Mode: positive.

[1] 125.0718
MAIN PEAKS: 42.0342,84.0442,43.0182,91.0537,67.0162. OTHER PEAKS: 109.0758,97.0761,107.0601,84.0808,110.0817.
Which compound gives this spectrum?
Tentative composition C6H9N2O+. A better scan would help confirm this.
Annotated peaks: m/z 107.0601 C6H7N2+ (H2O lost); m/z 97.0761 C5H9N2+ (CO lost); m/z 84.0442 C4H6NO+ (C2H3N lost); m/z 67.0162 C4H3O+ (C2H6N2 lost); m/z 43.0182 C2H3O+ (C4H6N2 lost); m/z 42.0342 C2H4N+ (C4H5NO lost)

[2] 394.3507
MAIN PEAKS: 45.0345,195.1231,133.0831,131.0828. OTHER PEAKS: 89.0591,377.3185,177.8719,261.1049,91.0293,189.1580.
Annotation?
Tentative composition C21H48NO5+. This spectrum alone may not be enough to confirm it.
Annotated peaks: m/z 195.1231 C8H19O5+; m/z 45.0345 C2H5O+

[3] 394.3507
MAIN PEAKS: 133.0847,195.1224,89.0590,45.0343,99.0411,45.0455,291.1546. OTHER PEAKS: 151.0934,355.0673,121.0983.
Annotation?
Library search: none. No confident formula. By mass alone: 89.0590 C4H9O2+, 45.0343 C2H5O+. Commonly read as 89.0590 (polyethylene glycol unit), though other structures fit.

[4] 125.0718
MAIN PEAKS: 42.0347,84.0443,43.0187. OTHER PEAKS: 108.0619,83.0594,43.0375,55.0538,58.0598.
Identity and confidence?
Tentative composition C6H9N2O+. A better scan would help confirm this.
Annotated peaks: m/z 84.0443 C4H6NO+ (C2H3N lost); m/z 83.0594 C4H7N2+ (C2H2O lost); m/z 55.0538 C4H7+ (C2H2N2O lost); m/z 43.0187 C2H3O+ (C4H6N2 lost); m/z 42.0347 C2H4N+ (C4H5NO lost)

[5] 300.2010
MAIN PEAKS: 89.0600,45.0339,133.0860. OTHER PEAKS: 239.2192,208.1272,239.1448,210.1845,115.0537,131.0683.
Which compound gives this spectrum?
Likely Hexaethylene glycol, OCCOCCOCCOCCOCCOCCO (C12H26O7, [M+NH4]+).
Annotated peaks: m/z 133.0860 C6H13O3+ from *CCOCCOCCO; m/z 115.0537 C9H7+; m/z 89.0600 C4H9O2+ from *CCOCCO; m/z 45.0339 C2H5O+
Ranked candidates for C12H26O7 [M+NH4]+: Hexaethylene glycol, OCCOCCOCCOCCOCCOCCO: 89%; something else: 11%

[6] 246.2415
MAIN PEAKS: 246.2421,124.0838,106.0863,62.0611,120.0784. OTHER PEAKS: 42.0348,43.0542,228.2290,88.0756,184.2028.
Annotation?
Ion C14H32NO2+, likely [M+H]+ of C14H31NO2; structure open.
Annotated peaks: m/z 246.2421 C14H32NO2+ (precursor); m/z 106.0863 C4H12NO2+; m/z 88.0756 C4H10NO+; m/z 62.0611 C2H8NO+; m/z 43.0542 C3H7+; m/z 42.0348 C2H4N+
Ranked candidates: 2-[decyl(2-hydroxyethyl)amino]ethanol, CCCCCCCCCCN(CCO)CCO as [M+H]+: 34%; Myristic acid, CCCCCCCCCCCCCC(=O)O as [M+NH4]+: 34%; something else: 32%

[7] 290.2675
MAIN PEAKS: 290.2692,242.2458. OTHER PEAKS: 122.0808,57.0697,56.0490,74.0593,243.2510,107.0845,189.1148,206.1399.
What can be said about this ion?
Tentatively N,N-bis(2-hydroxyethyl)dodecan-1-amine oxide, CCCCCCCCCCCC[N+]([O-])(CCO)CCO or a related isomer (C16H35NO3, [M+H]+). Likely class: Organonitrogen compounds.
Annotated peaks: m/z 290.2692 C16H36NO3+ (precursor); m/z 242.2458 C15H32NO+ (CH4O2 lost); m/z 122.0808 C4H12NO3+; m/z 107.0845 C8H11+; m/z 74.0593 C3H8NO+; m/z 57.0697 C4H9+; m/z 56.0490 C3H6N+
Ranked candidates for C16H35NO3 [M+H]+: N,N-bis(2-hydroxyethyl)dodecan-1-amine oxide, CCCCCCCCCCCC[N+]([O-])(CCO)CCO: 63%; something else: 37%

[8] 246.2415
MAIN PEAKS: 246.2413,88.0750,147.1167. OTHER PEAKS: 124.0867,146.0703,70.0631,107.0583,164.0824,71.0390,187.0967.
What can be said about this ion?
Tentative composition C14H32NO2+.

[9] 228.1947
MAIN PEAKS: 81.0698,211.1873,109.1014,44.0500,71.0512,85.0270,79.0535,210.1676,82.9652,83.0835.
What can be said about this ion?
Tentative composition C13H26NO2+.
Annotated peaks: m/z 109.1014 C8H13+; m/z 85.0270 C4H5O2+; m/z 81.0698 C6H9+; m/z 79.0535 C6H7+; m/z 44.0500 C2H6N+

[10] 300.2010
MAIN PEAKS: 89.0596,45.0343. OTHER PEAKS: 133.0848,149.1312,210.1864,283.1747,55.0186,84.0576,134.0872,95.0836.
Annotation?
Likely Hexaethylene glycol, OCCOCCOCCOCCOCCOCCO (C12H26O7, [M+NH4]+).
Annotated peaks: m/z 283.1747 C12H27O7+ (NH3 lost); m/z 149.1312 C11H17+; m/z 133.0848 C6H13O3+ from *CCOCCOCCO; m/z 89.0596 C4H9O2+ from *CCOCCO; m/z 55.0186 C3H3O+; m/z 45.0343 C2H5O+
Ranked candidates for C12H26O7 [M+NH4]+: Hexaethylene glycol, OCCOCCOCCOCCOCCOCCO: 87%; something else: 13%

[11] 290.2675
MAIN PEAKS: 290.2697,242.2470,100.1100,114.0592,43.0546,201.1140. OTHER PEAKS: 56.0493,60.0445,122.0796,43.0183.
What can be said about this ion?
Tentatively N,N-bis(2-hydroxyethyl)dodecan-1-amine oxide, CCCCCCCCCCCC[N+]([O-])(CCO)CCO or a related isomer (C16H35NO3, [M+H]+). Likely class: Organonitrogen compounds. A better scan would help confirm this.
Annotated peaks: m/z 290.2697 C16H36NO3+ (precursor); m/z 242.2470 C15H32NO+ (CH4O2 lost); m/z 122.0796 C4H12NO3+; m/z 60.0445 C2H6NO+; m/z 56.0493 C3H6N+; m/z 43.0546 C3H7+; m/z 43.0183 C2H3O+
Ranked candidates for C16H35NO3 [M+H]+: N,N-bis(2-hydroxyethyl)dodecan-1-amine oxide, CCCCCCCCCCCC[N+]([O-])(CCO)CCO: 63%; something else: 37%

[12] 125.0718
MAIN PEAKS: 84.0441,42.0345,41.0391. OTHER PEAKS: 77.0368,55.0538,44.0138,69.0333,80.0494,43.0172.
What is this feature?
Tentative composition C6H9N2O+. A better scan would help confirm this.
Annotated peaks: m/z 84.0441 C4H6NO+ (C2H3N lost); m/z 80.0494 C5H6N+ (CH3NO lost); m/z 69.0333 C4H5O+ (C2H4N2 lost); m/z 55.0538 C4H7+ (C2H2N2O lost); m/z 44.0138 CH2NO+ (C5H7N lost); m/z 42.0345 C2H4N+ (C4H5NO lost); m/z 41.0391 C3H5+ (C3H4N2O lost)

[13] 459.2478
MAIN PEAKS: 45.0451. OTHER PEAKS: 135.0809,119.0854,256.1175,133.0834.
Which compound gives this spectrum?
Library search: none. No confident formula.

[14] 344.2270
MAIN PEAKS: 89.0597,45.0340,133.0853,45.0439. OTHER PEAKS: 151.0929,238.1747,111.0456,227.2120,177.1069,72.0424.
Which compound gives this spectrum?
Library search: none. No confident formula. By mass alone: 111.0456 C6H7O2+, 89.0597 C4H9O2+, 45.0340 C2H5O+. Commonly read as 89.0597 (polyethylene glycol unit), though other structures fit.

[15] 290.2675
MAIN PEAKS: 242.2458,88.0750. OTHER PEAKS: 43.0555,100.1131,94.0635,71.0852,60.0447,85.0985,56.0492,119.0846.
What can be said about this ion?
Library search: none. Formula candidates: C16H36NO3+ 0.85. Assuming C16H36NO3+: main product ions: 242.2458 C15H32NO+, 119.0846 C9H11+, 100.1131 C6H14N+, 94.0635 C6H8N+, 88.0750 C4H10NO+, 71.0852 C5H11+, 60.0447 C2H6NO+, 56.0492 C3H6N+, 43.0555 C3H7+.

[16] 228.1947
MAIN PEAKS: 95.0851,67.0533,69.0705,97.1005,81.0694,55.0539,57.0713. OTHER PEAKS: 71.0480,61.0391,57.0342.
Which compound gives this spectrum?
The ion is C13H26NO2+. A better scan would help confirm this.
Annotated peaks: m/z 97.1005 C7H13+; m/z 95.0851 C7H11+; m/z 81.0694 C6H9+; m/z 71.0480 C4H7O+; m/z 69.0705 C5H9+; m/z 67.0533 C5H7+; m/z 57.0713 C4H9+; m/z 57.0342 C3H5O+; m/z 55.0539 C4H7+

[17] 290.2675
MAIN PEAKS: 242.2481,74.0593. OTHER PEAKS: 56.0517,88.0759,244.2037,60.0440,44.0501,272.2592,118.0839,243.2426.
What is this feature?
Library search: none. Formula candidates: C16H36NO3+ 0.83. Top candidate: [M+H]+ of C16H35NO3. Assuming C16H36NO3+: fragments: 272.2592 C16H34NO2+, 242.2481 C15H32NO+, 88.0759 C4H10NO+, 74.0593 C3H8NO+, 60.0440 C2H6NO+, 44.0501 C2H6N+.

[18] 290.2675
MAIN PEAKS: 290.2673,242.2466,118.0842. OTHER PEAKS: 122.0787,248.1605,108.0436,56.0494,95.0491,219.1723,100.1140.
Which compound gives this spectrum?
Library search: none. No confident formula. By mass alone: 56.0494 C3H6N+.

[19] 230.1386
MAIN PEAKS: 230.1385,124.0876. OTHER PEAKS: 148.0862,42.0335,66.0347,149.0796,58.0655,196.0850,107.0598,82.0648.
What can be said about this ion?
Tentative composition C12H16N5+. Likely class: Diazines.
Annotated peaks: m/z 230.1385 C12H16N5+ (precursor); m/z 148.0862 C8H10N3+ (C4H6N2 lost); m/z 124.0876 C6H10N3+; m/z 107.0598 C6H7N2+; m/z 82.0648 C5H8N+; m/z 66.0347 C4H4N+; m/z 58.0655 C3H8N+; m/z 42.0335 C2H4N+

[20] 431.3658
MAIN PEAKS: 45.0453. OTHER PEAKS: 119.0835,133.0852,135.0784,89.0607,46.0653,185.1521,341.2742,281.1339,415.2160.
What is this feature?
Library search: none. No confident formula. By mass alone: 89.0607 C4H9O2+, 46.0653 C2H8N+.

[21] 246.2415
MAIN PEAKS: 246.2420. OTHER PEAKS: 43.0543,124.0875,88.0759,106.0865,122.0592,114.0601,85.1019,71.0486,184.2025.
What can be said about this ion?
Ion C14H32NO2+, likely [M+H]+ of C14H31NO2; structure open.
Annotated peaks: m/z 246.2420 C14H32NO2+ (precursor); m/z 106.0865 C4H12NO2+; m/z 88.0759 C4H10NO+; m/z 85.1019 C6H13+; m/z 71.0486 C4H7O+; m/z 43.0543 C3H7+
Ranked candidates: CCCCCCCCC(C)NC(C)(CO)CO as [M+H]+ (in silico): 6%; 2-(decylamino)-2-methylpropane-1,3-diol, CCCCCCCCCCNC(C)(CO)CO as [M+H]+: 5%; Myristic acid, CCCCCCCCCCCCCC(=O)O as [M+NH4]+: 5%; CCCCCCCCC(C)NCCOCCO as [M+H]+ (in silico): 3%; something else: 81%

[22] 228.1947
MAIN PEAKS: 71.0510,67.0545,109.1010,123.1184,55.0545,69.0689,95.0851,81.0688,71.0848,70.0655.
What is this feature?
Ion C13H26NO2+, likely [M+H]+ of C13H25NO2; structure open.
Annotated peaks: m/z 109.1010 C8H13+; m/z 95.0851 C7H11+; m/z 81.0688 C6H9+; m/z 71.0848 C5H11+; m/z 70.0655 C4H8N+; m/z 69.0689 C5H9+; m/z 67.0545 C5H7+; m/z 55.0545 C4H7+

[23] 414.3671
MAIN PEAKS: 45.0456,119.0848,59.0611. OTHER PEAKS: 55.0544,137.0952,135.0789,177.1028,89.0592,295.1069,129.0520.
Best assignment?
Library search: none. Formula candidates: C23H48N3O3+ 0.57. Top candidate: [M+H]+ of C23H47N3O3. Assuming C23H48N3O3+: main product ions: 177.1028 C10H13N2O+, 137.0952 C9H13O+, 119.0848 C9H11+, 59.0611 C2H7N2+, 55.0544 C4H7+.

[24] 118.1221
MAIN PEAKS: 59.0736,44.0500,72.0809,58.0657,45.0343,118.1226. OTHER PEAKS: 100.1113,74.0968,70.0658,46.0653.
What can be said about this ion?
Likely N,N-Diethylethanolamine, CCN(CC)CCO (C6H15NO, [M+H]+). Likely class: Organonitrogen compounds.
Annotated peaks: m/z 118.1226 C6H16NO+ (precursor); m/z 100.1113 C6H14N+ (H2O lost); m/z 74.0968 C4H12N+ (C2H4O lost); m/z 72.0809 C4H10N+ (C2H6O lost); m/z 70.0658 C4H8N+ (C2H8O lost); m/z 58.0657 C3H8N+ (C3H8O lost); m/z 46.0653 C2H8N+ (C4H8O lost); m/z 45.0343 C2H5O+ (C4H11N lost); m/z 44.0500 C2H6N+ (C4H10O lost)
Ranked candidates for C6H15NO [M+H]+: N,N-Diethylethanolamine, CCN(CC)CCO: 80%; something else: 20%

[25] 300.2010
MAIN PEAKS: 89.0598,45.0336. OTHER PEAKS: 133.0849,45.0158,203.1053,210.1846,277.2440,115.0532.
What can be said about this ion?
Likely Hexaethylene glycol, OCCOCCOCCOCCOCCOCCO (C12H26O7, [M+NH4]+).
Annotated peaks: m/z 133.0849 C6H13O3+ from *CCOCCOCCO; m/z 89.0598 C4H9O2+ from *CCOCCO; m/z 45.0336 C2H5O+
Ranked candidates for C12H26O7 [M+NH4]+: Hexaethylene glycol, OCCOCCOCCOCCOCCOCCO: 88%; something else: 12%

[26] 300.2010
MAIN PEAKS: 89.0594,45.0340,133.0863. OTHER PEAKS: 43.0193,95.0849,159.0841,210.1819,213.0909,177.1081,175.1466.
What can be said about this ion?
Likely Hexaethylene glycol, OCCOCCOCCOCCOCCOCCO (C12H26O7, [M+NH4]+).
Annotated peaks: m/z 133.0863 C6H13O3+ from *CCOCCOCCO; m/z 95.0849 C7H11+; m/z 89.0594 C4H9O2+ from *CCOCCO; m/z 45.0340 C2H5O+; m/z 43.0193 C2H3O+
Ranked candidates for C12H26O7 [M+NH4]+: Hexaethylene glycol, OCCOCCOCCOCCOCCOCCO: 89%; something else: 11%

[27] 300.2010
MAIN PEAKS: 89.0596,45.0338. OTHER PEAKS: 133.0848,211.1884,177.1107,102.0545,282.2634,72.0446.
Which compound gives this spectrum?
Likely Hexaethylene glycol, OCCOCCOCCOCCOCCOCCO (C12H26O7, [M+NH4]+).
Annotated peaks: m/z 133.0848 C6H13O3+ from *CCOCCOCCO; m/z 89.0596 C4H9O2+ from *CCOCCO; m/z 45.0338 C2H5O+
Ranked candidates for C12H26O7 [M+NH4]+: Hexaethylene glycol, OCCOCCOCCOCCOCCOCCO: 90%; something else: 10%

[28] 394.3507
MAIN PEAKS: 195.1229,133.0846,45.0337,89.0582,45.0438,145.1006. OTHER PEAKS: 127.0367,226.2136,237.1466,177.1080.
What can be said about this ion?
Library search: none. No confident formula. By mass alone: 89.0582 C4H9O2+, 45.0337 C2H5O+. Commonly read as 89.0582 (polyethylene glycol unit), though other structures fit.

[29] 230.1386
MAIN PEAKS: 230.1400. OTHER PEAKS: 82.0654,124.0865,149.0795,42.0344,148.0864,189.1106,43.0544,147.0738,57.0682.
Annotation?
Tentative composition C12H16N5+.
Annotated peaks: m/z 230.1400 C12H16N5+ (precursor); m/z 148.0864 C8H10N3+ (C4H6N2 lost); m/z 124.0865 C6H10N3+; m/z 82.0654 C5H8N+; m/z 57.0682 C4H9+; m/z 43.0544 C3H7+; m/z 42.0344 C2H4N+

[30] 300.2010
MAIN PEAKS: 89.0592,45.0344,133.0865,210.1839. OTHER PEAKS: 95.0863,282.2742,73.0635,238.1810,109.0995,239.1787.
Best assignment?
Likely Hexaethylene glycol, OCCOCCOCCOCCOCCOCCO (C12H26O7, [M+NH4]+).
Annotated peaks: m/z 133.0865 C6H13O3+ from *CCOCCOCCO; m/z 109.0995 C8H13+; m/z 95.0863 C7H11+; m/z 89.0592 C4H9O2+ from *CCOCCO; m/z 73.0635 C4H9O+; m/z 45.0344 C2H5O+
Ranked candidates for C12H26O7 [M+NH4]+: Hexaethylene glycol, OCCOCCOCCOCCOCCOCCO: 87%; something else: 13%

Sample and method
Sample origin: Homo sapiens
Instrument: 6545 Q-TOF LC/MS
Title: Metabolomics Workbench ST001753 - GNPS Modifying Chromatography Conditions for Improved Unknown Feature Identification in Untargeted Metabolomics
